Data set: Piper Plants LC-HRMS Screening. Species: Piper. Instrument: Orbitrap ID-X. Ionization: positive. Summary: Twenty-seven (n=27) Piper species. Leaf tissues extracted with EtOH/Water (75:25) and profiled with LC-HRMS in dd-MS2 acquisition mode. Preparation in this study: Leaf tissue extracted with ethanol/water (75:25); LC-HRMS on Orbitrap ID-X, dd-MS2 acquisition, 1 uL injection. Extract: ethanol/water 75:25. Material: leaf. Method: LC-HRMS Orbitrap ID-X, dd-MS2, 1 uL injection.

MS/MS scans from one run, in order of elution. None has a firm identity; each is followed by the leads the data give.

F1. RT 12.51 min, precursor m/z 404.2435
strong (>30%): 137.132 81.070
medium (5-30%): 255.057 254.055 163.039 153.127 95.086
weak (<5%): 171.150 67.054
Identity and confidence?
Ion formula probably C23H34NO5+. Estimated probability 0.73.
Peak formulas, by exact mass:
  67.054 C5H7+
  81.070 C6H9+
  95.086 C7H11+
  137.132 C10H17+
  153.127 C10H17O+
  163.039 C9H7O3+

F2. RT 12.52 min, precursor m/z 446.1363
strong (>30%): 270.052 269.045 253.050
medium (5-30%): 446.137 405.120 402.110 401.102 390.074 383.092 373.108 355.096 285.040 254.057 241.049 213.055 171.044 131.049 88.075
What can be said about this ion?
Ranked ion formulas (unconfirmed): C22H25NO7P+ 0.28. By mass alone: 88.075 C4H10NO+.

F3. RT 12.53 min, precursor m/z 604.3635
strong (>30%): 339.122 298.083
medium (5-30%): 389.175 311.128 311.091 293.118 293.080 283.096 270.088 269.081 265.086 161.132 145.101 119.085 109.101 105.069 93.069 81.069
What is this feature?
Ranked ion formulas (unconfirmed): C37H50NO6+ 0.69. If C37H50NO6+: fragments: 389.175 C25H25O4+, 339.122 C20H19O5+, 311.128 C19H19O4+, 311.091 C18H15O5+, 293.118 C19H17O3+, 293.080 C18H13O4+, 283.096 C17H15O4+, 269.081 C16H13O4+, 265.086 C17H13O3+, 161.132 C12H17+, 145.101 C11H13+, 119.085 C9H11+, 109.101 C8H13+, 105.069 C8H9+, 93.069 C7H9+, 81.069 C6H9+.

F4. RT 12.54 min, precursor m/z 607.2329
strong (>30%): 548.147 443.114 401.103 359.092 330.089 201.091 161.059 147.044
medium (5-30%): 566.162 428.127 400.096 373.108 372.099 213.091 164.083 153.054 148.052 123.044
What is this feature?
By mass alone: 153.054 C8H9O3+, 123.044 C7H7O2+.

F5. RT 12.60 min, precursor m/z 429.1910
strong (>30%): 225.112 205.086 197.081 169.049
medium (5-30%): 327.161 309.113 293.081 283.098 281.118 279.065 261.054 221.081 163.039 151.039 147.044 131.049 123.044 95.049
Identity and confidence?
Ion formula probably C24H29O7+. Estimated probability 0.63.
Peak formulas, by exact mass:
  95.049 C6H7O+
  123.044 C7H7O2+
  131.049 C9H7O+
  147.044 C9H7O2+
  151.039 C8H7O3+
  163.039 C9H7O3+
  169.049 C8H9O4+
  197.081 C10H13O4+
  205.086 C12H13O3+
  221.081 C12H13O4+
  225.112 C12H17O4+
  309.113 C19H17O4+

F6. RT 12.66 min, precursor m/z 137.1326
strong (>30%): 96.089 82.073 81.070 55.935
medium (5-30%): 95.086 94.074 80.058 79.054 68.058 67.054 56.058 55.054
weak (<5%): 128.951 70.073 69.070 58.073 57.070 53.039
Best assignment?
The ion is C10H17+. Some main peaks are unassigned, so the spectrum may be mixed.

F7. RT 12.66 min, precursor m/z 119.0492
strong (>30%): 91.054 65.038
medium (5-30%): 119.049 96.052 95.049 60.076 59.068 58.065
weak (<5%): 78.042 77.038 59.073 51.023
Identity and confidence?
The ion is C8H7O+. Estimated probability 0.99.
Candidates, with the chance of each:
  0.30 Phenylacetic acid, O=C(O)Cc1ccccc1 as [M+H-H2O]+
  0.14 Benzofuran, c1ccc2occc2c1 as [M+H]+
  0.56 not listed
Peak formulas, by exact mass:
  65.038 C5H5+
  91.054 C7H7+
  119.049 C8H7O+ (precursor)

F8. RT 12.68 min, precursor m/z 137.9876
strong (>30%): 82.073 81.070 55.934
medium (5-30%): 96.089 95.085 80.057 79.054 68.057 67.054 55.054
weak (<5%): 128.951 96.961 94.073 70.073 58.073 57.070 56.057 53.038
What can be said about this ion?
Not annotated.

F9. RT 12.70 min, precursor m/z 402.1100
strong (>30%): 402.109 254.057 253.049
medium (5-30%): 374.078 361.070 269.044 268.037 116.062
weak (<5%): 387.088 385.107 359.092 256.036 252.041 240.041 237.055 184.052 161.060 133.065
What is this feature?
Ranked ion formulas (unconfirmed): C17H19F3N3O3S+ 0.48; C20H21NO6P+ 0.40. Mass differences fit C2H4 to 374.078.

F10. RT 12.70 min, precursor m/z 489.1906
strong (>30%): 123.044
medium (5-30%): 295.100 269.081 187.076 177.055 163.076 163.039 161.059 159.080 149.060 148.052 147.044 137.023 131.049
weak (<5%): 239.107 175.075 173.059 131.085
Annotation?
Ion formula probably C29H29O7+. Estimated probability 0.60.
Peak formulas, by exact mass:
  123.044 C7H7O2+
  131.049 C9H7O+
  131.085 C10H11+
  137.023 C7H5O3+
  147.044 C9H7O2+
  148.052 C9H8O2+•
  149.060 C9H9O2+
  159.080 C11H11O+
  161.059 C10H9O2+
  163.039 C9H7O3+
  163.076 C10H11O2+
  177.055 C10H9O3+
  187.076 C12H11O2+
  239.107 C16H15O2+
  269.081 C16H13O4+

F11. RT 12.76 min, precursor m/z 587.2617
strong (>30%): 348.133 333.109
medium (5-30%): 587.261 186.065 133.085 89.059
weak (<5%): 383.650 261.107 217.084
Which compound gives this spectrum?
By mass alone: 133.085 C6H13O3+, 89.059 C4H9O2+.

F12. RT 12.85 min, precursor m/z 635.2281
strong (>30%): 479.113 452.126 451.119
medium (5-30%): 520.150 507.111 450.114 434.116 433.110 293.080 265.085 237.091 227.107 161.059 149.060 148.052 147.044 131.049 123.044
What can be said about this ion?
By mass alone: 123.044 C7H7O2+.

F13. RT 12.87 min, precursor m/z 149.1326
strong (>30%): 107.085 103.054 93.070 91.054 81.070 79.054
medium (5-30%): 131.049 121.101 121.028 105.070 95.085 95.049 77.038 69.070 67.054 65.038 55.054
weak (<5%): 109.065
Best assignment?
The ion is C11H17+. Estimated probability 1.00.
Peak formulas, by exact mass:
  55.054 C4H7+
  65.038 C5H5+
  67.054 C5H7+
  69.070 C5H9+
  77.038 C6H5+
  79.054 C6H7+
  81.070 C6H9+
  91.054 C7H7+
  93.070 C7H9+
  95.085 C7H11+
  105.070 C8H9+
  107.085 C8H11+
  121.101 C9H13+

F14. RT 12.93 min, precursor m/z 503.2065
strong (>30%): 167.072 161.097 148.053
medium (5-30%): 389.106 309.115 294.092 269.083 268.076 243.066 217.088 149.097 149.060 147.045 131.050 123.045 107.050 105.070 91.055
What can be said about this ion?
By mass alone: 105.070 C8H9+, 91.055 C7H7+. Often a marker: 91.055 (benzyl or tropylium); isomers are possible.

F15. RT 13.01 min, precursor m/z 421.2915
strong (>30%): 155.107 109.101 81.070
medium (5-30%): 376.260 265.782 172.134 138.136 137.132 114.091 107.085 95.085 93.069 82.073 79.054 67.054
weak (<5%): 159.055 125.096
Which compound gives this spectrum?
Ranked ion formulas (unconfirmed): C20H41N2O7+ 0.12. By mass alone: 155.107 C9H15O2+, 137.132 C10H17+, 114.091 C6H12NO+, 109.101 C8H13+, 107.085 C8H11+, 95.085 C7H11+, 93.069 C7H9+, 81.070 C6H9+, 79.054 C6H7+, 67.054 C5H7+.

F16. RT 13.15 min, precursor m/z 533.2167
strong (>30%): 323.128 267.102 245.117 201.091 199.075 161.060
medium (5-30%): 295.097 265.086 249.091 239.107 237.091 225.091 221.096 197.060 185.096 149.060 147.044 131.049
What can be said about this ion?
Ion formula probably C31H33O8+. Estimated probability 0.81.
Peak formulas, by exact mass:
  131.049 C9H7O+
  147.044 C9H7O2+
  149.060 C9H9O2+
  161.060 C10H9O2+
  185.096 C13H13O+
  197.060 C13H9O2+
  199.075 C13H11O2+
  201.091 C13H13O2+
  221.096 C16H13O+
  225.091 C15H13O2+
  237.091 C16H13O2+
  239.107 C16H15O2+
  245.117 C15H17O3+
  249.091 C17H13O2+
  265.086 C17H13O3+
  267.102 C17H15O3+
  295.097 C18H15O4+
  323.128 C20H19O4+

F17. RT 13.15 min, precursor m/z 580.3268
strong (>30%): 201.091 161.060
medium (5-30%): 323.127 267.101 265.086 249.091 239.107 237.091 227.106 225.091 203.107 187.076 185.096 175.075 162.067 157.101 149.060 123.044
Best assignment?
Ion formula probably C34H46NO7+. Estimated probability 0.58.
Peak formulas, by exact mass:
  123.044 C7H7O2+
  149.060 C9H9O2+
  157.101 C12H13+
  161.060 C10H9O2+
  175.075 C11H11O2+
  185.096 C13H13O+
  187.076 C12H11O2+
  201.091 C13H13O2+
  203.107 C13H15O2+
  225.091 C15H13O2+
  227.106 C15H15O2+
  237.091 C16H13O2+
  239.107 C16H15O2+
  249.091 C17H13O2+
  265.086 C17H13O3+
  267.101 C17H15O3+
  323.127 C20H19O4+

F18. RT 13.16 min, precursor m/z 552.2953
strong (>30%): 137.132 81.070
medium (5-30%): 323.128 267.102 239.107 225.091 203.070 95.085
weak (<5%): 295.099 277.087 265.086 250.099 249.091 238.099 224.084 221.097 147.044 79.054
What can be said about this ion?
By mass alone: 137.132 C10H17+, 95.085 C7H11+, 81.070 C6H9+.

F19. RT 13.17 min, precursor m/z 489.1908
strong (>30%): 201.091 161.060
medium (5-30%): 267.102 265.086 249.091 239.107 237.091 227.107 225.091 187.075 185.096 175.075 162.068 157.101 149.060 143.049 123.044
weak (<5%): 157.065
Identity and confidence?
Ion formula probably C29H29O7+. Estimated probability 0.60.
Peak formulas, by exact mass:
  123.044 C7H7O2+
  143.049 C10H7O+
  149.060 C9H9O2+
  157.065 C11H9O+
  157.101 C12H13+
  161.060 C10H9O2+
  162.068 C10H10O2+•
  175.075 C11H11O2+
  185.096 C13H13O+
  187.075 C12H11O2+
  201.091 C13H13O2+
  225.091 C15H13O2+
  227.107 C15H15O2+
  237.091 C16H13O2+
  239.107 C16H15O2+
  249.091 C17H13O2+
  265.086 C17H13O3+
  267.102 C17H15O3+

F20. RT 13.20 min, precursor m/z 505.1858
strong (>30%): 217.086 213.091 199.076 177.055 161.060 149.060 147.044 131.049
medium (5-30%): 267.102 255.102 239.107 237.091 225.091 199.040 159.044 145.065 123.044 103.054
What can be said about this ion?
Ion formula probably C29H29O8+. Estimated probability 0.60.
Peak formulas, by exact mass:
  103.054 C8H7+
  123.044 C7H7O2+
  131.049 C9H7O+
  145.065 C10H9O+
  147.044 C9H7O2+
  149.060 C9H9O2+
  159.044 C10H7O2+
  161.060 C10H9O2+
  177.055 C10H9O3+
  199.076 C13H11O2+
  213.091 C14H13O2+
  217.086 C13H13O3+
  225.091 C15H13O2+
  237.091 C16H13O2+
  239.107 C16H15O2+
  255.102 C16H15O3+

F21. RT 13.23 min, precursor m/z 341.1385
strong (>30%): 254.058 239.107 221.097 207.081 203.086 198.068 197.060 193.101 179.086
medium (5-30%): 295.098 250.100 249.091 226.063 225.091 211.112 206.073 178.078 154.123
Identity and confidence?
Likely formula C20H20O5 ([M+H]+, ion C20H21O5+). Estimated probability 0.82.
Peak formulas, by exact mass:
  178.078 C14H10+•
  179.086 C14H11+
  193.101 C15H13+
  197.060 C13H9O2+
  198.068 C13H10O2+•
  203.086 C16H11+
  206.073 C15H10O+•
  207.081 C15H11O+
  211.112 C15H15O+
  221.097 C16H13O+
  225.091 C15H13O2+
  226.063 C14H10O3+•
  239.107 C16H15O2+
  249.091 C17H13O2+
  250.100 C17H14O2+•
  254.058 C15H10O4+•

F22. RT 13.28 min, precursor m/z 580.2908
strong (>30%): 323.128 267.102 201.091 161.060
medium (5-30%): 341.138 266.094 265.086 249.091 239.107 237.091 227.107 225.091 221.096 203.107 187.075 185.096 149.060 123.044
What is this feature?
Ranked ion formulas (unconfirmed): C33H42NO8+ 0.74. Top candidate: [M+H]+ of C33H41NO8. If C33H42NO8+: fragments: 341.138 C20H21O5+, 323.128 C20H19O4+, 267.102 C17H15O3+, 265.086 C17H13O3+, 249.091 C17H13O2+, 239.107 C16H15O2+, 237.091 C16H13O2+, 227.107 C15H15O2+, 225.091 C15H13O2+, 221.096 C16H13O+, 203.107 C13H15O2+, 201.091 C13H13O2+, 187.075 C12H11O2+, 185.096 C13H13O+, 161.060 C10H9O2+, 149.060 C9H9O2+, 123.044 C7H7O2+.

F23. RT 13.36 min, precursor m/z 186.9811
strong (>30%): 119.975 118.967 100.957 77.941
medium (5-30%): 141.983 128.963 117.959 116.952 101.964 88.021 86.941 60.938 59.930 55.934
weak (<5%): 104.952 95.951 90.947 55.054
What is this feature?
Likely inorganic or metal-containing ion. Estimated probability 0.80.

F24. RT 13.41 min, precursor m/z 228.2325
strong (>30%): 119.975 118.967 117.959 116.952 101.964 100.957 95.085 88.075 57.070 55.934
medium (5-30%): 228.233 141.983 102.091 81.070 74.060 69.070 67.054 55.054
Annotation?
Likely formula C14H29NO ([M+H]+, ion C14H30NO+). Some main peaks are unassigned, so the spectrum may be mixed.

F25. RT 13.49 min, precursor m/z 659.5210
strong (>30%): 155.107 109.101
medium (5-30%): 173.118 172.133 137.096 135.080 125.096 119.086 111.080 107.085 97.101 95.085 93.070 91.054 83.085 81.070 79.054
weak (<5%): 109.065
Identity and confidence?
Ion formula probably C36H71N2O8+. This ion alone may not settle the call. Estimated probability 0.70.
Peak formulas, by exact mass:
  79.054 C6H7+
  81.070 C6H9+
  83.085 C6H11+
  91.054 C7H7+
  93.070 C7H9+
  95.085 C7H11+
  97.101 C7H13+
  107.085 C8H11+
  109.065 C7H9O+
  109.101 C8H13+
  111.080 C7H11O+
  119.086 C9H11+
  125.096 C8H13O+
  135.080 C9H11O+
  137.096 C9H13O+
  155.107 C9H15O2+
  172.133 C9H18NO2+
  173.118 C9H17O3+
